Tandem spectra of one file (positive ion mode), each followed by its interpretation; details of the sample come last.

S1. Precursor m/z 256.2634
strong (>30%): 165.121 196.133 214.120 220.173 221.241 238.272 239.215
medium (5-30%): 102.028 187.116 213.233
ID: Ion formula probably C16H34NO+. RT 2881 s.

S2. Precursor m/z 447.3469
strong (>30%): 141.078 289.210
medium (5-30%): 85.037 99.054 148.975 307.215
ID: Ion formula probably C28H47O4+. A better scan would help confirm this. Some main peaks are unassigned, so the spectrum may be mixed. RT 2887 s.

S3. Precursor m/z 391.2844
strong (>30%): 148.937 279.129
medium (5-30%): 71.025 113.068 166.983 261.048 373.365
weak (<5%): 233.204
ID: Ion formula probably C24H39O4+. A better scan would help confirm this. Some main peaks are unassigned, so the spectrum may be mixed. RT 2889 s.

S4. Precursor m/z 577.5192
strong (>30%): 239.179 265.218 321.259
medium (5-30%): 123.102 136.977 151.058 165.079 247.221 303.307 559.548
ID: The ion is C37H69O4+. A better scan would help confirm this. RT 2894 s.

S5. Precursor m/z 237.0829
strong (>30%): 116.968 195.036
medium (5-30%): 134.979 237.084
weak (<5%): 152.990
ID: Reads as calcium adduct ion (CaC8H21O3S+). RT 2897 s.

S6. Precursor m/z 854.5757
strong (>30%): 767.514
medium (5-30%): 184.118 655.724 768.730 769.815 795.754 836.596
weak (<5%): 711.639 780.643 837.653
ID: Ion formula probably C43H85NO13P+. A better scan would help confirm this. RT 2906 s.

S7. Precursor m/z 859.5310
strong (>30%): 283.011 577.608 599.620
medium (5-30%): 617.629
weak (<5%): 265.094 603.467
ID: Ion formula probably C43H81NaO13P+. A better scan would help confirm this. RT 2907 s.

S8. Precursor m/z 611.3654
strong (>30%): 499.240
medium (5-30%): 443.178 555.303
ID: Ion formula probably C40H52O3P+. Likely class: Benzene and substituted derivatives. RT 2909 s.
Peak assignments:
- 555.303 = C36H44O3P+ (C4H8 lost)
- 499.240 = C32H36O3P+ (C8H16 lost)
- 443.178 = C28H28O3P+ (C12H24 lost)
Possible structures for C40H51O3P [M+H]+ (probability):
- CC(C)(C)c1ccc(OP(Oc2ccc(-c3ccccc3)cc2)Oc2ccc(C(C)(C)C)cc2C(C)(C)C)c(C(C)(C)C)c1 (in silico) 0.10
- other 0.90

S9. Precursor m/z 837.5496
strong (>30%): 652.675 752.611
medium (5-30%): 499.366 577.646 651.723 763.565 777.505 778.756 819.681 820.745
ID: Ion formula probably C43H82O13P+. This ion alone may not settle the call. Some main peaks are unassigned, so the spectrum may be mixed. RT 2912 s.

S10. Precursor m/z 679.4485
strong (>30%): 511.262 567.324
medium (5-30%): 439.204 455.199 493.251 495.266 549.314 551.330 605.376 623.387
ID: Ion formula probably C42H64O5P+. RT 2922 s.
Peak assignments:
- 623.387 = C38H56O5P+ (C4H8 lost)
- 605.376 = C38H54O4P+ (C4H10O lost)
- 567.324 = C34H48O5P+ (C8H16 lost)
- 551.330 = C34H48O4P+ (C8H16O lost)
- 549.314 = C34H46O4P+ (C8H18O lost)
- 511.262 = C30H40O5P+ (C12H24 lost)
- 495.266 = C30H40O4P+ (C12H24O lost)
- 493.251 = C30H38O4P+ (C12H26O lost)
- 455.199 = C26H32O5P+
- 439.204 = C26H32O4P+
Possible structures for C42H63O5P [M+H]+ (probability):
- CC(C)(C)c1ccc(OP(=O)(Oc2ccc(C(C)(C)C)cc2C(C)(C)C)Oc2ccc(C(C)(C)CO)cc2C(C)(C)C)c(C(C)(C)C)c1 (in silico) 0.14
- other 0.86

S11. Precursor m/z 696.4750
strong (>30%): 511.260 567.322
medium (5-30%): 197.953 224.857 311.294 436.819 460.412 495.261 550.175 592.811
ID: Ion formula probably C42H67NO5P+. A better scan would help confirm this. RT 2923 s.

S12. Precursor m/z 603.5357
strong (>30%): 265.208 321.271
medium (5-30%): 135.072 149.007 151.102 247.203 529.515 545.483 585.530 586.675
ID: The ion is C39H71O4+. A better scan would help confirm this. RT 2941 s.

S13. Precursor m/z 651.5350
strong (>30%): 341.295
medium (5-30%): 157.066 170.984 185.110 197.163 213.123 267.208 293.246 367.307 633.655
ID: The ion is C43H71O4+. A better scan would help confirm this. Some main peaks are unassigned, so the spectrum may be mixed. RT 2947 s.

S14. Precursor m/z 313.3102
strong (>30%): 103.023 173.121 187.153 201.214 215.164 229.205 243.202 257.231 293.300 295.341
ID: Ion formula probably C20H41O2+. Some main peaks are unassigned, so the spectrum may be mixed. RT 2949 s.

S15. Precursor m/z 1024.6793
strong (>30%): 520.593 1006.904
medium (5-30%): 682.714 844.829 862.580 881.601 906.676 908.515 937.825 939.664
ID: Ion formula probably C52H98NO18+. A better scan would help confirm this. Some main peaks are unassigned, so the spectrum may be mixed. RT 2950 s.

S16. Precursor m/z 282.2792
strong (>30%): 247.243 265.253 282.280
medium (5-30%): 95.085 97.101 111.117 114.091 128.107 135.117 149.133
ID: Tentatively the lipid FA 18:1 amide (C18H35NO, [M+H]+). RT 2952 s.
Peak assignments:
- 282.280 = C18H36NO+ precursor
- 265.253 = C18H33O+ (NH3 lost)
- 247.243 = C18H31+ (H2O + NH3 lost)
- 149.133 = C11H17+ (C7H19NO lost)
- 135.117 = C10H15+ (C8H21NO lost)
- 128.107 = C7H14NO+ (C11H22 lost)
- 114.091 = C6H12NO+ (C12H24 lost)
- 111.117 = C8H15+ (C10H21NO lost)
- 97.101 = C7H13+ (C11H23NO lost)
- 95.085 = C7H11+ (C11H25NO lost)

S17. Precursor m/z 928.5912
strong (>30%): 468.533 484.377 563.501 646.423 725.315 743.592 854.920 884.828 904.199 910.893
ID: Ion formula probably C49H87NO13P+. Some main peaks are unassigned, so the spectrum may be mixed. RT 2954 s.

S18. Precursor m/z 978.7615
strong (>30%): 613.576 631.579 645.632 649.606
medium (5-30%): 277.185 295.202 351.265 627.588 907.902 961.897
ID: Ion formula probably C57H104NO11+. A better scan would help confirm this. RT 2956 s.

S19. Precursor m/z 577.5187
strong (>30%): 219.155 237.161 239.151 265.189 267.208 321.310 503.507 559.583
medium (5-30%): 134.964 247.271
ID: The ion is C37H69O4+. A better scan would help confirm this. RT 2960 s.

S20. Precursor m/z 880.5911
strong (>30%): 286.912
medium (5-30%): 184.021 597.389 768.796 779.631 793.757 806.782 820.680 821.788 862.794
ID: Ion formula probably C45H87NO13P+. Some main peaks are unassigned, so the spectrum may be mixed. RT 2961 s.

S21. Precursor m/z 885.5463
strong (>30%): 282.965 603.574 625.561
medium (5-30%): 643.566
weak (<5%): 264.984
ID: Ion formula probably C45H83NaO13P+. A better scan would help confirm this. RT 2964 s.

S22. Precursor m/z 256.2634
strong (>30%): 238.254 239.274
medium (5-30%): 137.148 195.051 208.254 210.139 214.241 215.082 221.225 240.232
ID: Ion formula probably C16H34NO+. RT 2967 s.

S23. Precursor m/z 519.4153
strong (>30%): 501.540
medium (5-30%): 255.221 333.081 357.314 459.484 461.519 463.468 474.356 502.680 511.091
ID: Ion formula probably C31H55N2O4+. A better scan would help confirm this. Some main peaks are unassigned, so the spectrum may be mixed. RT 2970 s.

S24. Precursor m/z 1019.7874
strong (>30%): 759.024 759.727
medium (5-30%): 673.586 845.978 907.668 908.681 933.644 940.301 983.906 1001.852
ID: Ion formula probably C59H107N2O11+. This ion alone may not settle the call. RT 2971 s.

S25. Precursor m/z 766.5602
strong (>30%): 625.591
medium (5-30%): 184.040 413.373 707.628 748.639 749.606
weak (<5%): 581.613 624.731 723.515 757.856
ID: Ion formula probably C40H81NO10P+. RT 2979 s.
Peak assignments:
- 184.040 = C11H6NO2+

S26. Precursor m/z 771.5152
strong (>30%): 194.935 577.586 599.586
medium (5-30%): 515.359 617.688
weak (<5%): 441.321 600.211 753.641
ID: Ion formula probably C42H76O10P+. A better scan would help confirm this. Some main peaks are unassigned, so the spectrum may be mixed. RT 2980 s.

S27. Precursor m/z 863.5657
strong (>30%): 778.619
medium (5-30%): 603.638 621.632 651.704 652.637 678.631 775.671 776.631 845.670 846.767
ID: Ion formula probably C45H84O13P+. This ion alone may not settle the call. Some main peaks are unassigned, so the spectrum may be mixed. RT 2982 s.

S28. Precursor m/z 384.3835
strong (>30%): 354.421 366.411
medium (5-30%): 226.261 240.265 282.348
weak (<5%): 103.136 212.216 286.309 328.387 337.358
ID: The ion is C24H50NO2+. A better scan would help confirm this. Some main peaks are unassigned, so the spectrum may be mixed. RT 2984 s.

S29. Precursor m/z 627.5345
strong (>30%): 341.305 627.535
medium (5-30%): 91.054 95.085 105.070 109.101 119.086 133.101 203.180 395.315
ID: Ion formula probably C41H71O4+. RT 2985 s.
Peak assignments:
- 627.535 = C41H71O4+ precursor
- 395.315 = C24H43O4+
- 341.305 = C21H41O3+
- 203.180 = C15H23+
- 133.101 = C10H13+
- 119.086 = C9H11+
- 109.101 = C8H13+
- 105.070 = C8H9+
- 95.085 = C7H11+
- 91.054 = C7H7+

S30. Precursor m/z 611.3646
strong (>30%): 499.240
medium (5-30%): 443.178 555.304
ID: Ion formula probably C40H52O3P+. Likely class: Benzene and substituted derivatives. RT 2986 s.
Peak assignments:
- 555.304 = C36H44O3P+ (C4H8 lost)
- 499.240 = C32H36O3P+ (C8H16 lost)
- 443.178 = C28H28O3P+ (C12H24 lost)
Possible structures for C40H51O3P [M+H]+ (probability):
- CC(C)(C)c1ccc(OP(Oc2ccc(-c3ccccc3)cc2)Oc2ccc(C(C)(C)C)cc2C(C)(C)C)c(C(C)(C)C)c1 (in silico) 0.10
- other 0.90

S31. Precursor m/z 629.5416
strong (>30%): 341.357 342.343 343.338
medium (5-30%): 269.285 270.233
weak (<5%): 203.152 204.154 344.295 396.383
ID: Ion formula probably C41H71O4+. What was isolated is the M+2 isotope of that ion. RT 2993 s.

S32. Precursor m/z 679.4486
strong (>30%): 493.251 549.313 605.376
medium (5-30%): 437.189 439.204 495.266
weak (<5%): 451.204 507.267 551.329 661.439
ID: Candidate ion formulas, none certain: C42H64O5P+ (100% of fragment height); C32H63N4O11+ (100% of fragment height). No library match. RT 2996 s.

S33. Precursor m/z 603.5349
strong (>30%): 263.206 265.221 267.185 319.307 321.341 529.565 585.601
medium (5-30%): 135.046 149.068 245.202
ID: The ion is C39H71O4+. A better scan would help confirm this. RT 3001 s.

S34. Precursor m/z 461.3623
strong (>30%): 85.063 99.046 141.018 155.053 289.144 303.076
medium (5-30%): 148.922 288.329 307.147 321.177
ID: The ion is C29H49O4+. A better scan would help confirm this. Some main peaks are unassigned, so the spectrum may be mixed. RT 3008 s.

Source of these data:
Organism: Homo sapiens
Instrument: LTQ Orbitrap Velos
Study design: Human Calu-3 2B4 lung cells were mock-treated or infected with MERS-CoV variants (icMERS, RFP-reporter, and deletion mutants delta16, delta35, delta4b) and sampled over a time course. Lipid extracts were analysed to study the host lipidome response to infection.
Method: lipidomics, positive mode
Time: 18 hours
Treatment: icMERS-CoV infection
Material: Calu-3 2B4 cells
Dataset: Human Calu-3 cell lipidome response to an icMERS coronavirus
